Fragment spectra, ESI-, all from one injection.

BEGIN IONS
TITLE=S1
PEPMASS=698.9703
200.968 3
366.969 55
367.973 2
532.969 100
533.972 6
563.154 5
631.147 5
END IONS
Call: Likely inorganic or metal-containing ion. Confidence 0.80. Collision energy 35.

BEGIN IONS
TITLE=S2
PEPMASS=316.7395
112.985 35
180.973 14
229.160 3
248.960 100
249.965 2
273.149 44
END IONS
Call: Likely inorganic or metal-containing ion. Confidence 0.80. Collision energy 35.

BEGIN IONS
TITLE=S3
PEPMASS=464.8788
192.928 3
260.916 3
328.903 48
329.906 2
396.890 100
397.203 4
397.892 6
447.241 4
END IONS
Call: Likely inorganic or metal-containing ion. Confidence 0.80. Collision energy 35.

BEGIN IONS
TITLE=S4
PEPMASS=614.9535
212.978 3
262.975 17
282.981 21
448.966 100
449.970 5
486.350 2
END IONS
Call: Likely inorganic or metal-containing ion. Confidence 0.80. Collision energy 35.

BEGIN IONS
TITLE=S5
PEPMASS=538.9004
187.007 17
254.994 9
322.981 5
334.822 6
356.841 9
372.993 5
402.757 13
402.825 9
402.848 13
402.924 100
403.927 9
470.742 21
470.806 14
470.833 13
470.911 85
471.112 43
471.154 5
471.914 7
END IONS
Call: Likely inorganic or metal-containing ion. Confidence 0.65. Collision energy 35.

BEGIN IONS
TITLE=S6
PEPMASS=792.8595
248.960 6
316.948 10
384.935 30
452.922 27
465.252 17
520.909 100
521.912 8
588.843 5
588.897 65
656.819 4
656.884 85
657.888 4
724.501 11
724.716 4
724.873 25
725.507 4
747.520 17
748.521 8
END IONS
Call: Probably not a sample metabolite as such: salt cluster ion, C12H12O24Na11-. Confidence 0.82. Collision energy 35.

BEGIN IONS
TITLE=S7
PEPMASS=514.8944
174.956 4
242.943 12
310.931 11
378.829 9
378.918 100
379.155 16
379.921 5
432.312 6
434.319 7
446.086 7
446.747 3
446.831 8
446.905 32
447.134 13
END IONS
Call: Likely inorganic or metal-containing ion. Confidence 0.80. Collision energy 35.

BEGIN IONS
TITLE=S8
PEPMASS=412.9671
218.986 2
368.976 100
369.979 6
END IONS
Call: Likely inorganic or metal-containing ion. Confidence 0.80. Collision energy 35.

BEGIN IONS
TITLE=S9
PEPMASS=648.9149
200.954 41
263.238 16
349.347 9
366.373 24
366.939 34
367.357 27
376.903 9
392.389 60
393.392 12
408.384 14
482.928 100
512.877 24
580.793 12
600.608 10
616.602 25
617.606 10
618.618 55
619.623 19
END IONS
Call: Likely inorganic or metal-containing ion. Confidence 0.80. Collision energy 35.

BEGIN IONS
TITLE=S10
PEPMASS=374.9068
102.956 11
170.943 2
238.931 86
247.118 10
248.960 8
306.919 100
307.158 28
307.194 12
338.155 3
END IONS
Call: Probably not a sample metabolite as such: salt cluster ion, C5H5O10ClNa5-. Confidence 0.76. Collision energy 35.

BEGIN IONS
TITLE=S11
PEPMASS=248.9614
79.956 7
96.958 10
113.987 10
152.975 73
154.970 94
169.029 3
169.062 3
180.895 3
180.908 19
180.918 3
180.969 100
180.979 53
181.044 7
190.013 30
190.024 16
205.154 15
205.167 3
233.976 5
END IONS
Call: Likely inorganic or metal-containing ion. Confidence 0.80. Collision energy 35.

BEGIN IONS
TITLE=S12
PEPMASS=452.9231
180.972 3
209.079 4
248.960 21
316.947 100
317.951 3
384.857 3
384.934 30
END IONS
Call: Likely inorganic or metal-containing ion. Confidence 0.80. Collision energy 35.

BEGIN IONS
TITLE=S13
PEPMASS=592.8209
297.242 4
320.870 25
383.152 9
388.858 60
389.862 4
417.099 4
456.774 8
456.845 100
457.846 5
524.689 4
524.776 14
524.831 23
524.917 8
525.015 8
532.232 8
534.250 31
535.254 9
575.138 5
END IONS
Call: Likely inorganic or metal-containing ion. Confidence 0.65. Collision energy 35.

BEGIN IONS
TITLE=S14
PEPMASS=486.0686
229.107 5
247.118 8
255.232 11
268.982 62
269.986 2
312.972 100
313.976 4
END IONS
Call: Likely inorganic or metal-containing ion. Confidence 0.80. Collision energy 35.

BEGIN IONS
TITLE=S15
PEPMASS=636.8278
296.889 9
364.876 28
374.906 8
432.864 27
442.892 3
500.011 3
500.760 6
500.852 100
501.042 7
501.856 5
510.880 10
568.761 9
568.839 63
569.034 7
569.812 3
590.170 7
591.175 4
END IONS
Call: Likely inorganic or metal-containing ion. Confidence 0.65. Collision energy 35.

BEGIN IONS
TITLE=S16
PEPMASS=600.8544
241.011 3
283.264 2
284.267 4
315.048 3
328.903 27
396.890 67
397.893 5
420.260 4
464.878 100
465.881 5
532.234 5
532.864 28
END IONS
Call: Likely inorganic or metal-containing ion. Confidence 0.80. Collision energy 35.

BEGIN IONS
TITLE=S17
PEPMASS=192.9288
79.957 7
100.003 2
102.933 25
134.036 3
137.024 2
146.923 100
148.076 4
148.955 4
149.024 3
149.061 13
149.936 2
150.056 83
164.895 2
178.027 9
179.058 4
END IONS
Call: Likely inorganic or metal-containing ion. Confidence 0.80. Collision energy 35.

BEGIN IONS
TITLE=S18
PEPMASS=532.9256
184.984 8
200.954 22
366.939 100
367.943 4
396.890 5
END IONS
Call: Likely inorganic or metal-containing ion. Confidence 0.80. Collision energy 35.

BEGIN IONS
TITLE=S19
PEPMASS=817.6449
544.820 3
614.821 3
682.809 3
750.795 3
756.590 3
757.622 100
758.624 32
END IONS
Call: A weak lead: PE-Cer 41:1;O2, C43H87N2O6P, [M+CH3COO]-. Confidence 0.65. Collision energy 35.
Peak formulas, by exact mass: 757.622 = C43H86N2O6P- (loss of C2H4O2)

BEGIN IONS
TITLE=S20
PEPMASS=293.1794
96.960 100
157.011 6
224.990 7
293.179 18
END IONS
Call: C14H29O4S-; most likely C14H30O4S as [M-H]-. No structure assigned. Class: Organic sulfuric acids and derivatives. Confidence 0.80. Collision energy 35.
Peak formulas, by exact mass: 293.179 = C14H29O4S- (precursor); 96.960 = HO4S- (loss of C14H28)
Ranked candidates for C14H30O4S [M-H]-: sodium-tetradecyl-sulfate, CCCCC(CC)CCC(CC(C)C)OS(=O)(=O)O 30%; Myristyl sulfate, CCCCCCCCCCCCCCOS(=O)(=O)O 5%; 7-methyltridecyl hydrogen sulfate, CCCCCCC(C)CCCCCCOS(=O)(=O)O 3%; not listed 62%

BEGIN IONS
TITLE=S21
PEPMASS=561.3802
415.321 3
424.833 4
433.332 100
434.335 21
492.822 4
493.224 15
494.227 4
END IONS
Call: Best ion formula, uncertain: C33H53O7-. Confidence 0.73. Collision energy 35.
Peak formulas, by exact mass: 433.332 = C27H45O4- (loss of C6H8O3)

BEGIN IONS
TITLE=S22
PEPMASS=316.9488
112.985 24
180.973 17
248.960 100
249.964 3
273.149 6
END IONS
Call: Likely inorganic or metal-containing ion. Confidence 0.80. Collision energy 35.

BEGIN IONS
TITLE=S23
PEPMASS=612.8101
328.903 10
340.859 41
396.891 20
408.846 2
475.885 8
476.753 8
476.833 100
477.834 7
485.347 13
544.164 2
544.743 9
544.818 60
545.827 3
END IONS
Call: Likely inorganic or metal-containing ion. Confidence 0.65. Collision energy 35.

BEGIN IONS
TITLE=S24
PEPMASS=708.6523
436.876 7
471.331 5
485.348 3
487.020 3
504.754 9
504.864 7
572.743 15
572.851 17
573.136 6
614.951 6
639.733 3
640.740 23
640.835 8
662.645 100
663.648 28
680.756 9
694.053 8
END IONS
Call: Best ion formula, uncertain: C44H86NO5-. Confidence 0.74. Collision energy 35.
Peak formulas, by exact mass: 662.645 = C43H84NO3- (loss of CH2O2)

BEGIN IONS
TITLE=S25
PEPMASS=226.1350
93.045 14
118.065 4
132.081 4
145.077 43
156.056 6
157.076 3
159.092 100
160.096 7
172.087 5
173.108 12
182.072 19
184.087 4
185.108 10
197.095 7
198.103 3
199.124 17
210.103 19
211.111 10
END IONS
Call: C14H16N3-; most likely C14H17N3 as [M-H]-. No structure assigned. Confidence 0.83. Collision energy 35.
Peak formulas, by exact mass: 210.103 = C13H12N3- (loss of CH4); 199.124 = C13H15N2- (loss of HCN); 185.108 = C12H13N2- (loss of C2H3N); 184.087 = C11H10N3- (loss of C3H6); 182.072 = C11H8N3- (loss of C3H8); 173.108 = C11H13N2- (loss of C3H3N); 172.087 = C10H10N3- (loss of C4H6); 159.092 = C10H11N2- (loss of C4H5N); 156.056 = C9H6N3- (loss of C5H10); 145.077 = C9H9N2- (loss of C5H7N); 118.065 = C8H8N- (loss of C6H8N2); 93.045 = C5H5N2- (loss of C9H11N)
